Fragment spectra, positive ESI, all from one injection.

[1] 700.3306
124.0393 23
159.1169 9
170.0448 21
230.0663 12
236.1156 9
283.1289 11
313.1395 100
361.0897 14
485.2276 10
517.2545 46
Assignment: Ion formula probably C33H46N7O10+. This ion alone may not settle the call. (p = 0.56). Retention time: 188 s.
Peak assignments: 124.0393: C6H6NO2+ | 159.1169: C12H15+ | 170.0448: C7H8NO4+ | 485.2276: C26H33N2O7+

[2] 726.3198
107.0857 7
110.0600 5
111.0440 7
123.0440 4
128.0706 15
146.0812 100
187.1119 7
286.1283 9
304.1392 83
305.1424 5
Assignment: Tentative formulas, best first: C31H52NO18+, score 0.39. Fragments with one fitting formula: 146.0812 C6H12NO3+, 128.0706 C6H10NO2+, 107.0857 C8H11+. Retention time: 188 s.

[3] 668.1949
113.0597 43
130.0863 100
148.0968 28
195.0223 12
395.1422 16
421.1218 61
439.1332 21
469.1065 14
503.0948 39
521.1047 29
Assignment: Tentative formulas, best first: C26H39NO17P+, score 0.12. Fragments with one fitting formula: 148.0968 C6H14NO3+, 130.0863 C6H12NO2+. Retention time: 189 s.

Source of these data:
Sample origin: Streptomyces sp.
Mass spectrometer: Q Exactive
Study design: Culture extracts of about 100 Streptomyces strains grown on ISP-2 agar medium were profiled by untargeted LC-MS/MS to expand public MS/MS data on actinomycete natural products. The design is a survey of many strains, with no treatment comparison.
Sample: medium: ISP-2 agar; time: 14 days; material: culture extract; method: C18 reversed phase, positive mode DDA, Q Exactive; extract: methanol
Data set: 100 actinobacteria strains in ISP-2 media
